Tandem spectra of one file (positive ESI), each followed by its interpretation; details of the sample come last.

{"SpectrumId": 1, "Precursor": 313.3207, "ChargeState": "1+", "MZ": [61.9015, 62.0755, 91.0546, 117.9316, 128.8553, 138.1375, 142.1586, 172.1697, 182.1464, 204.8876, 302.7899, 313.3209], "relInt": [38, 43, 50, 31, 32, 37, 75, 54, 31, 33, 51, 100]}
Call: Ion formula probably C19H41N2O+. The call may need more than this one scan. Retention 108 s. Collision energy 30.

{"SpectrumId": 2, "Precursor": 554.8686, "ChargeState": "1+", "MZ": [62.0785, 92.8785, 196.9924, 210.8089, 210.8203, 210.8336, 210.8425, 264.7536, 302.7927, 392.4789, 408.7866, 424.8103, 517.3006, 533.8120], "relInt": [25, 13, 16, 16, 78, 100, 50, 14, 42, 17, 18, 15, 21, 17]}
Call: Likely inorganic or metal-containing ion. (p = 0.65). Retention 109 s. Collision energy 30.

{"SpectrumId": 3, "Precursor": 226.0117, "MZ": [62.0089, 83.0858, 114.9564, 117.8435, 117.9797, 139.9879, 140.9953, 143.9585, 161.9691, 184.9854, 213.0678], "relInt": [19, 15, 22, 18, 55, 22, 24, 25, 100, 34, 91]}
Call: Likely inorganic or metal-containing ion. (p = 0.80) The spectrum may be mixed. Retention 109 s. Collision energy 30.

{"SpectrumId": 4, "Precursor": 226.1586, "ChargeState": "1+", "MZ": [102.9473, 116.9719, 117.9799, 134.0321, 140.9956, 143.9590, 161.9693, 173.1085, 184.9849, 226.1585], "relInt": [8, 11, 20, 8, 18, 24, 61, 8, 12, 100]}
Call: Likely inorganic or metal-containing ion. (p = 0.80) The spectrum may be mixed. Retention 111 s. Collision energy 30.

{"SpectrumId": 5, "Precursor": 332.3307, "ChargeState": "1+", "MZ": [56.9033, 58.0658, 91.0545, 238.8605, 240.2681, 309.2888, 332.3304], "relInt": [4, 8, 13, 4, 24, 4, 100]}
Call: [M]+ of C23H42N: Benzyl-dimethyl-tetradecylammonium, CCCCCCCCCCCCCC[N+](C)(C)Cc1ccccc1, or an isomer much like it. Retention 112 s. Collision energy 30.

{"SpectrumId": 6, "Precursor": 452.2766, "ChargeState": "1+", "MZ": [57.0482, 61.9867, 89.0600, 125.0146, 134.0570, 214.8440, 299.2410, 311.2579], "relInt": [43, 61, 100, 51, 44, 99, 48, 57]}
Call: A weak lead: LPE 16:1, C21H42NO7P, [M+H]+. (p = 0.57) The spectrum may be mixed. Retention 113 s. Collision energy 30.
Fragment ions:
- 311.2579 = C19H35O3+
- 89.0600 = C4H9O2+

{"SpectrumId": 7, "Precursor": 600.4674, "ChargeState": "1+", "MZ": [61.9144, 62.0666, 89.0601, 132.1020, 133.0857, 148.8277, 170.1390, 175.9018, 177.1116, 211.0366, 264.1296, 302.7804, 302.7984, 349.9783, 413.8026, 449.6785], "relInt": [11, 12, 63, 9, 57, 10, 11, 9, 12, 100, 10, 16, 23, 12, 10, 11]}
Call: The ion is C30H66NO10+. Some main peaks are unassigned, so the spectrum may be mixed. Retention 115 s. Collision energy 30.

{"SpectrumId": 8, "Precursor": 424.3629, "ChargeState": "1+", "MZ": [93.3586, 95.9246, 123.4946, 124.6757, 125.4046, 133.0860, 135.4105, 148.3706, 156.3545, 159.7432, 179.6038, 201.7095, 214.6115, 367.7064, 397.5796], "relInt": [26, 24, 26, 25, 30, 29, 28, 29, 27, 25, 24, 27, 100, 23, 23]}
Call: Ion formula probably C22H50NO6+. Some main peaks are unassigned, so the spectrum may be mixed. Retention 115 s. Collision energy 30.

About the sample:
Acquired on: Thermo Q Exactive HF-X Orbitrap
Study design: Hep3B liver cells expressing wild type or I148M mutant PNPLA3 were grown with or without oleic acid to study effects on the cellular lipidome. The design crosses genotype with oleic acid supplementation, with three biological replicates and technical injections each.
Method: data-dependent MS2, positive mode
Run type: pooled QC
Sample metadata: chromatography: Reversed phase; Thermo Accucore C30 (150 x 2.1mm,2.6um); material: Hep3B Cells
Dataset: Hep3B PNPLA3 wild type and PNPLA3(I148M) lipidomics
Accession: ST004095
